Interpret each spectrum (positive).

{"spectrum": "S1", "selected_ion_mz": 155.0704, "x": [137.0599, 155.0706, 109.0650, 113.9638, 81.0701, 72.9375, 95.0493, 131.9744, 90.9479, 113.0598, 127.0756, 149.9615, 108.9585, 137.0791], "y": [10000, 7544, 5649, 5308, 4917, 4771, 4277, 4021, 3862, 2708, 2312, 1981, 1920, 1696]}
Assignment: Likely formula C8H10O3 ([M+H]+, ion C8H11O3+). Estimated probability 0.72. It comes off at 0.7 min.
Peak formulas, by exact mass: 155.0706 precursor; 137.0599 C8H9O2+ loss of H2O; 127.0756 C7H11O2+ loss of CO; 113.0598 C6H9O2+ loss of C2H2O; 109.0650 C7H9O+ loss of CH2O2; 95.0493 C6H7O+ loss of C2H4O2; 81.0701 C6H9+ loss of C2H2O3

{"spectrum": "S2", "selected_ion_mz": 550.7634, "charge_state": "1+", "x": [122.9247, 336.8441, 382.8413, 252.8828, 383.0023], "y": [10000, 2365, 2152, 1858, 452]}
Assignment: Likely inorganic or metal-containing ion. Estimated probability 0.80. It comes off at 0.9 min.

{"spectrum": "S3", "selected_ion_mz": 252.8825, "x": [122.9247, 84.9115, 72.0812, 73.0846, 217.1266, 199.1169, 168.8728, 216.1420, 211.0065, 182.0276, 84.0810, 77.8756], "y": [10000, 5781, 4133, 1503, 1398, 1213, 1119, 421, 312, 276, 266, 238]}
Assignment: Likely inorganic or metal-containing ion. Estimated probability 0.80. It comes off at 1.0 min.

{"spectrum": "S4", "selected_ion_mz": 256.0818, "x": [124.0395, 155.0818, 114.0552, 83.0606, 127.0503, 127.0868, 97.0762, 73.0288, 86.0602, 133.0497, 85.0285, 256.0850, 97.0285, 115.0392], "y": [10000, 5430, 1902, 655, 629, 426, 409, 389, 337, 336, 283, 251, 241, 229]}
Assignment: Tentatively ribosylnicotinic acid, O=C([O-])c1ccc[n+](C2OC(CO)C(O)C2O)c1 (C11H13NO6, [M+H]+). Estimated probability 0.70. It comes off at 1.2 min.
Possible structures for C11H13NO6 [M+H]+ (probability): ribosylnicotinic acid, O=C([O-])c1ccc[n+](C2OC(CO)C(O)C2O)c1, p=0.70; O=C([O-])c1ccc[n+](C2OCC(O)C(O)C2O)c1, p=0.06; other, p=0.24
Peak formulas, by exact mass: 124.0395 C6H6NO2+ loss of C5H8O4; 114.0552 C5H8NO2+ loss of C6H6O4

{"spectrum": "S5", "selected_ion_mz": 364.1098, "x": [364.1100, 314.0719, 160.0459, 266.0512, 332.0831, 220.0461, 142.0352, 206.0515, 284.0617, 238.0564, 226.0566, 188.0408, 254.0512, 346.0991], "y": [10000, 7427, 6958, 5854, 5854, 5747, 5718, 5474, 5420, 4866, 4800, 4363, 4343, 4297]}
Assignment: Neutral losses: H2O to 346.0991, CH4O to 332.0831. No formula scored well. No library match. It comes off at 1.4 min.

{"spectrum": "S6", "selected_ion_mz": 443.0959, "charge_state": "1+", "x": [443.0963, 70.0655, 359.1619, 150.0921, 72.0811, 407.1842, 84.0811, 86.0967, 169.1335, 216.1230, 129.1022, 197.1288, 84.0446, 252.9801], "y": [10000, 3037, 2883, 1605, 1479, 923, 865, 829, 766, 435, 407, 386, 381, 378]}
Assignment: Fragments with one fitting formula: 169.1335 C9H17N2O+, 150.0921 C9H12NO+, 129.1022 C6H13N2O+, 86.0967 C5H12N+, 84.0811 C5H10N+, 84.0446 C4H6NO+, 72.0811 C4H10N+, 70.0655 C4H8N+. Often a marker: 86.0967 (leucine or isoleucine immonium), 84.0811 (lysine or pipecolate immonium), 70.0655 (proline immonium); isomers are possible. No formula scored well. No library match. It comes off at 1.4 min.

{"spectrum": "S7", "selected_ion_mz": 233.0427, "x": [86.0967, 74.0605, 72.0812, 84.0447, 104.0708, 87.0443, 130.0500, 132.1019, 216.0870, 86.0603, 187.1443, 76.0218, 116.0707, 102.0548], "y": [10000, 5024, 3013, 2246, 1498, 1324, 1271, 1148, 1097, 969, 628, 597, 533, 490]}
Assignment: Fragments with one fitting formula: 130.0500 C5H8NO3+, 116.0707 C5H10NO2+, 104.0708 C4H10NO2+, 87.0443 C4H7O2+, 86.0603 C4H8NO+, 84.0447 C4H6NO+, 74.0605 C3H8NO+, 72.0812 C4H10N+. Often a marker: 84.0447 (glutamate or glutamine fragment); isomers are possible. No formula scored well. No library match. It comes off at 1.5 min.

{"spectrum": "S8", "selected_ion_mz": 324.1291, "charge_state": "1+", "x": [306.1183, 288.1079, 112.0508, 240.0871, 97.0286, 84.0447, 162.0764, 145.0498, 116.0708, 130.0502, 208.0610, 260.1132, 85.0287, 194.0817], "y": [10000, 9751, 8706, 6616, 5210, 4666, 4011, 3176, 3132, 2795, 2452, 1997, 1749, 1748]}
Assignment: Likely formula C12H21NO9 ([M+H]+, ion C12H22NO9+). Estimated probability 0.76. It comes off at 1.6 min.
Possible structures for C12H21NO9 [M+H]+ (probability): COC(=O)CCC(NCC(=O)C(O)C(O)C(O)CO)C(=O)O (in silico), p=0.08; O=CC(NC(CCCC(=O)O)C(=O)O)C(O)C(O)C(O)CO (in silico), p=0.04; other, p=0.88
Peak formulas, by exact mass: 306.1183 C12H20NO8+ loss of H2O; 288.1079 C12H18NO7+ loss of 2 H2O; 260.1132 C11H18NO6+ loss of CH2O2 + H2O; 240.0871 C11H14NO5+ loss of CH8O4; 208.0610 C10H10NO4+ loss of C2H12O5; 194.0817 C10H12NO3+ loss of C2H10O6; 162.0764 C6H12NO4+ loss of C6H10O5; 145.0498 C6H9O4+ loss of C6H13NO5; 130.0502 C5H8NO3+ loss of C7H14O6; 116.0708 C5H10NO2+; 97.0286 C5H5O2+; 85.0287 C4H5O2+; 84.0447 C4H6NO+

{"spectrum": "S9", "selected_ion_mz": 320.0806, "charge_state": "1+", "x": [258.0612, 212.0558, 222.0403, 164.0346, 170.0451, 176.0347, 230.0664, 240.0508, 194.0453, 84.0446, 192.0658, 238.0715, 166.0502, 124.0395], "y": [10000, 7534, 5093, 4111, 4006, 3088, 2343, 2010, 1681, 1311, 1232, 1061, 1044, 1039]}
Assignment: Formula candidates: C12H18NO7S+, score 0.81. Under C12H18NO7S+: main product ions: 258.0612 C10H12NO7+, 240.0508 C10H10NO6+, 238.0715 C11H12NO5+, 230.0664 C9H12NO6+, 222.0403 C10H8NO5+, 212.0558 C9H10NO5+, 194.0453 C9H8NO4+, 192.0658 C10H10NO3+, 176.0347 C9H6NO3+, 170.0451 C7H8NO4+, 166.0502 C8H8NO3+, 164.0346 C8H6NO3+, 124.0395 C6H6NO2+, 84.0446 C4H6NO+. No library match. It comes off at 1.6 min.

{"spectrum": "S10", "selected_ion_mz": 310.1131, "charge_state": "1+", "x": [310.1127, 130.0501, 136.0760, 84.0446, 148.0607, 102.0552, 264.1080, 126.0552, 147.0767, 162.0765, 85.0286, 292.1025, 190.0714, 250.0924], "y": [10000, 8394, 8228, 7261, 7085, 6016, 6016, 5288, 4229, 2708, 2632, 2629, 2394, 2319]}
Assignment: Likely formula C11H19NO9 ([M+H]+, ion C11H20NO9+). Class: Carboxylic acids and derivatives. Estimated probability 0.77. It comes off at 1.7 min.
Possible structures for C11H19NO9 [M+H]+ (probability): O=CC(NC(CCC(=O)O)C(=O)O)C(O)C(O)C(O)CO, p=0.11; other, p=0.89
Peak formulas, by exact mass: 310.1127 precursor; 292.1025 C11H18NO8+ loss of H2O; 264.1080 C10H18NO7+ loss of CH2O2; 250.0924 C9H16NO7+ loss of C2H4O2; 190.0714 C7H12NO5+ loss of C4H8O4; 162.0765 C6H12NO4+ loss of C5H8O5; 148.0607 C5H10NO4+ loss of C6H10O5; 136.0760 C8H10NO+ loss of C3H10O8; 130.0501 C5H8NO3+ loss of C6H12O6; 126.0552 C6H8NO2+ loss of C5H12O7; 102.0552 C4H8NO2+; 85.0286 C4H5O2+; 84.0446 C4H6NO+

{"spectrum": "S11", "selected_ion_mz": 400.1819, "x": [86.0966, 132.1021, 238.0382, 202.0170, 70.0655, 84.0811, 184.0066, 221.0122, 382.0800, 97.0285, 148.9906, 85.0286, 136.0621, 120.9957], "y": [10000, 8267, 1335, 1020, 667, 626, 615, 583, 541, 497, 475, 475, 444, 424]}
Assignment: Fragments with one fitting formula: 132.1021 C6H14NO2+, 86.0966 C5H12N+, 84.0811 C5H10N+, 70.0655 C4H8N+. Often a marker: 86.0966 (leucine or isoleucine immonium); isomers are possible. No formula scored well. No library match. It comes off at 2.0 min.

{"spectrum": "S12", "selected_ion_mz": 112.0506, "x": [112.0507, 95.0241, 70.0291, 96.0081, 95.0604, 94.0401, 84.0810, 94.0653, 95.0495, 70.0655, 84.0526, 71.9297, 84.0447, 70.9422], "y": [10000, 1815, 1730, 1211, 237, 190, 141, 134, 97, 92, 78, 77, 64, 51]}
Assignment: Likely Cytosine, N=c1ccnc(O)[nH]1 (C4H5N3O, [M+H]+). Class: Diazines. Estimated probability 0.72. It comes off at 2.2 min.
Possible structures for C4H5N3O [M+H]+ (probability): Cytosine, N=c1ccnc(O)[nH]1, p=0.72; Isocytosine, Nc1nc(=O)cc[nH]1, p=0.04; other, p=0.24
Peak formulas, by exact mass: 112.0507 precursor; 95.0241 C4H3N2O+ loss of NH3; 94.0401 C4H4N3+ loss of H2O; 70.0291 C3H4NO+ loss of CH2N2

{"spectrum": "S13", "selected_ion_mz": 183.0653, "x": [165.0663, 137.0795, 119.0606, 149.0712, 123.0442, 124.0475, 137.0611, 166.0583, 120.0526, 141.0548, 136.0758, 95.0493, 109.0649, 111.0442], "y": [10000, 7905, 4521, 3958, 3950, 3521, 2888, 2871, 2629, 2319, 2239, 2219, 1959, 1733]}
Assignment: Likely formula C9H10O4 ([M+H]+, ion C9H11O4+). Much of the strong signal is not assigned to this ion. It comes off at 2.2 min.

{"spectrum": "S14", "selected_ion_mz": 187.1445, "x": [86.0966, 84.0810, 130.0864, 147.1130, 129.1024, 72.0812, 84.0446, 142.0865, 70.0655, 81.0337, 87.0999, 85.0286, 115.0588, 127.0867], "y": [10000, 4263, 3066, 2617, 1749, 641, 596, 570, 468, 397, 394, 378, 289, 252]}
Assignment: Likely formula C9H18N2O2 ([M+H]+, ion C9H19N2O2+). Estimated probability 0.78. It comes off at 2.4 min.
Peak formulas, by exact mass: 147.1130 C6H15N2O2+ loss of C3H4; 142.0865 C7H12NO2+ loss of C2H7N; 130.0864 C6H12NO2+ loss of C3H7N; 129.1024 C6H13N2O+ loss of C3H6O; 86.0966 C5H12N+ loss of C4H7NO2; 84.0810 C5H10N+ loss of C4H9NO2; 84.0446 C4H6NO+ loss of C5H13NO; 72.0812 C4H10N+ loss of C5H9NO2; 70.0655 C4H8N+ loss of C5H11NO2

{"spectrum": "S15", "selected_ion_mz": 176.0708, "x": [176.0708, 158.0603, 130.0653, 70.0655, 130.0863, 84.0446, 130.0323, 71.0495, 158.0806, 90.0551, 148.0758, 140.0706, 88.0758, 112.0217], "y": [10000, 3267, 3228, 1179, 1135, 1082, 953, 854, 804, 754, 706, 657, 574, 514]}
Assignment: Ion formula C10H10NO2+; adduct and structure open. It comes off at 2.6 min.

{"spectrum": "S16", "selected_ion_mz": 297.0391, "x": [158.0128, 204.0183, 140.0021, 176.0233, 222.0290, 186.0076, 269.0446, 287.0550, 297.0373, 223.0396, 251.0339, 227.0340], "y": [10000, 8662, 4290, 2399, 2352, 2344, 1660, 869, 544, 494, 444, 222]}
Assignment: Likely calcium adduct ion: CaC10H13N2O6+. Estimated probability 0.70. It comes off at 2.9 min.

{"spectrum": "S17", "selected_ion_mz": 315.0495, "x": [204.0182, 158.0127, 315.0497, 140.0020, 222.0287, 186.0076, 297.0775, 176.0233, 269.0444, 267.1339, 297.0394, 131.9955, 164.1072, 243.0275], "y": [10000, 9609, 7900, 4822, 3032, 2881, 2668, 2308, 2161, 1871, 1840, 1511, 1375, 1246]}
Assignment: Neutral losses: H2O to 297.0394, CH2O2 to 269.0444, C5H7NO3 to 186.0076. Formula candidates: C10H12N4O6P+, score 0.19. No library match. It comes off at 2.9 min.

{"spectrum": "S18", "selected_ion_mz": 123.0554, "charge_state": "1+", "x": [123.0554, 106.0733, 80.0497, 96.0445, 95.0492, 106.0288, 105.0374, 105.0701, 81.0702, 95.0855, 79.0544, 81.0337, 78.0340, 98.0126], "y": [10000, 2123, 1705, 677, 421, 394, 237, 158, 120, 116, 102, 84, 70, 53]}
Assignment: Ion formula C6H7N2O+; adduct and structure open. It comes off at 3.5 min.

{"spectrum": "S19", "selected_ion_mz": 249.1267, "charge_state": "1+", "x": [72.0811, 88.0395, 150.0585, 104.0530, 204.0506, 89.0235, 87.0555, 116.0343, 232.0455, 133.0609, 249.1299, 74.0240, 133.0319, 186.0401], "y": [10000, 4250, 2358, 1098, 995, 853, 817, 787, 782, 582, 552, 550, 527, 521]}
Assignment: Ion formula probably C10H21N2O3S+. This ion alone may not settle the call. Estimated probability 0.52. It comes off at 3.6 min.
Peak formulas, by exact mass: 249.1299 precursor; 150.0585 C5H12NO2S+ loss of C5H9NO; 133.0609 C4H9N2O3+ loss of C6H12S; 133.0319 C5H9O2S+ loss of C5H12N2O; 116.0343 C4H6NO3+ loss of C6H15NS; 104.0530 C4H10NS+ loss of C6H11NO3; 89.0235 C3H5O3+ loss of C7H16N2S; 88.0395 C3H6NO2+ loss of C7H15NOS; 87.0555 C3H7N2O+ loss of C7H14O2S; 74.0240 C2H4NO2+ loss of C8H17NOS; 72.0811 C4H10N+ loss of C6H11NO3S

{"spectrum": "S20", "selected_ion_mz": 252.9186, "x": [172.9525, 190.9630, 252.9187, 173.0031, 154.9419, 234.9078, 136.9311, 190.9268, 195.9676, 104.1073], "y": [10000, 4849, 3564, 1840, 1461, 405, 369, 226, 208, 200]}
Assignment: Likely inorganic or metal-containing ion. Estimated probability 0.80. It comes off at 3.7 min.

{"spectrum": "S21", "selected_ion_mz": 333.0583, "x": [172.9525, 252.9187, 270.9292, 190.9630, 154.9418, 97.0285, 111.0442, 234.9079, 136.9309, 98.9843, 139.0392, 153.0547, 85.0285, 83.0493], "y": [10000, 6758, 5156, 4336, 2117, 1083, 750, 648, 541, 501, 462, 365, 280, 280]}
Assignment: Fragments with one fitting formula: 111.0442 C6H7O2+, 97.0285 C5H5O2+. No formula scored well. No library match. It comes off at 3.7 min.

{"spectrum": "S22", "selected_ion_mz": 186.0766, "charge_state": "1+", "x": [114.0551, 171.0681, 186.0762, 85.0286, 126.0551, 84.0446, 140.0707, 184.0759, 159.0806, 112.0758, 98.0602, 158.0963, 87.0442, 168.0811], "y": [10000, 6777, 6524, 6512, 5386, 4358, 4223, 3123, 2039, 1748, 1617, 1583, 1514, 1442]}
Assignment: Neutral losses: CH2O2 to 140.0707, C2H4O2 to 126.0551, C2H2O3 to 112.0758. Fragments with one fitting formula: 140.0707 C7H10NO2+, 126.0551 C6H8NO2+, 114.0551 C5H8NO2+, 112.0758 C6H10NO+, 98.0602 C5H8NO+, 87.0442 C4H7O2+, 85.0286 C4H5O2+, 84.0446 C4H6NO+. Often a marker: 84.0446 (glutamate or glutamine fragment); isomers are possible. No formula scored well. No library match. It comes off at 3.7 min.

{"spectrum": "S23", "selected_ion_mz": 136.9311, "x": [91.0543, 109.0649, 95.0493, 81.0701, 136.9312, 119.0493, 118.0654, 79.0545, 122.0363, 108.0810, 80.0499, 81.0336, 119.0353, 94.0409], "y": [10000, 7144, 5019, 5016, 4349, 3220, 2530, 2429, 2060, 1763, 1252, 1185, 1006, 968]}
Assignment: No formula scored well. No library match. It comes off at 3.7 min.

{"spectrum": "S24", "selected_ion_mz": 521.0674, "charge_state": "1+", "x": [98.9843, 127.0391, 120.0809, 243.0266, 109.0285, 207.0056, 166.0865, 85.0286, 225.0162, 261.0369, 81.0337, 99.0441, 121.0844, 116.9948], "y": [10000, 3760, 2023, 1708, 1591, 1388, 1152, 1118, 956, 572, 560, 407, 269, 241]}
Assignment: Fragments with one fitting formula: 127.0391 C6H7O3+, 120.0809 C8H10N+, 109.0285 C6H5O2+, 85.0286 C4H5O2+, 81.0337 C5H5O+. Often a marker: 120.0809 (phenylalanine immonium); isomers are possible. No formula scored well. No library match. It comes off at 3.8 min.

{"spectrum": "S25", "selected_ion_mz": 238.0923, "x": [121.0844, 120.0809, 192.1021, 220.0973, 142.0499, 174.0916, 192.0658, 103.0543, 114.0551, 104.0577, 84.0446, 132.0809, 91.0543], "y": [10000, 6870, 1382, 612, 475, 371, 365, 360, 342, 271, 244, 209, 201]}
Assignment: Ion formula probably C8H16NO7+. This ion alone may not settle the call. Much of the strong signal is not assigned to this ion. It comes off at 4.1 min.

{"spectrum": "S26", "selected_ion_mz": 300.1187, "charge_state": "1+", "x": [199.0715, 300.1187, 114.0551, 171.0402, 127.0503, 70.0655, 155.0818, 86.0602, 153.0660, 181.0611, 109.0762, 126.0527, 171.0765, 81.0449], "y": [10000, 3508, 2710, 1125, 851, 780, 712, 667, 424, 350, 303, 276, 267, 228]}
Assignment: Likely formula C12H17N3O6 ([M+H]+, ion C12H18N3O6+). Class: Carboxylic acids and derivatives. Estimated probability 0.89. It comes off at 4.7 min.
Peak formulas, by exact mass: 300.1187 precursor; 199.0715 C8H11N2O4+ loss of C4H7NO2; 171.0402 C6H7N2O4+ loss of C6H11NO2; 155.0818 C7H11N2O2+ loss of C5H7NO4; 153.0660 C7H9N2O2+ loss of C5H9NO4; 127.0503 C5H7N2O2+ loss of C7H11NO4; 114.0551 C5H8NO2+ loss of C7H10N2O4; 86.0602 C4H8NO+; 70.0655 C4H8N+

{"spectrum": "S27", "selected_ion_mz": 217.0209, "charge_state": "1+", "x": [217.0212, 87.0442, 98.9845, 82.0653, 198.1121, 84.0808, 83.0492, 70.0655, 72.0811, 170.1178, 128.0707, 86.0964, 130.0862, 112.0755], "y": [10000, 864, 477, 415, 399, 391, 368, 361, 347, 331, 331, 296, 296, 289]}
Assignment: No formula scored well. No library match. It comes off at 4.9 min.

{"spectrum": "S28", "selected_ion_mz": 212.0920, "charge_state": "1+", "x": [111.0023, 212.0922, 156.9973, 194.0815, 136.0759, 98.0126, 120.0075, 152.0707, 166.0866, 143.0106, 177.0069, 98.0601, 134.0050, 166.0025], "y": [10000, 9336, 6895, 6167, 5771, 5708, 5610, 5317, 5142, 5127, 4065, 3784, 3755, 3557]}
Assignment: Ion formula C10H14NO4+; adduct and structure open. This scan alone may not settle the call. It comes off at 6.7 min.

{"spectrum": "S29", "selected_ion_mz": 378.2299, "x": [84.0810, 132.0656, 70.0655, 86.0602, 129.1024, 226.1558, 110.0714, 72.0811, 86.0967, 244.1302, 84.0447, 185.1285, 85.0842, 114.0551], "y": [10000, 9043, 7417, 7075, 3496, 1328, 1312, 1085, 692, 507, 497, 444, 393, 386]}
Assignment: Fragments with one fitting formula: 132.0656 C5H10NO3+, 129.1024 C6H13N2O+, 110.0714 C5H8N3+, 86.0967 C5H12N+, 86.0602 C4H8NO+, 84.0810 C5H10N+, 72.0811 C4H10N+, 70.0655 C4H8N+. Often a marker: 84.0810 (lysine or pipecolate immonium), 70.0655 (proline immonium); isomers are possible. Formula candidates: C18H36NO5S+, score 0.09. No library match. It comes off at 7.2 min.

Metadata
Source: Solanum lycopersicum
Instrument: Q Exactive
Method: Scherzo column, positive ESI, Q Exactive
Extract: methanol-water (1:1)
Material: Locular Tissue
Study: Tomato Endophyte Positive Mode
Keywords: Tomato, Endophyte
Accession: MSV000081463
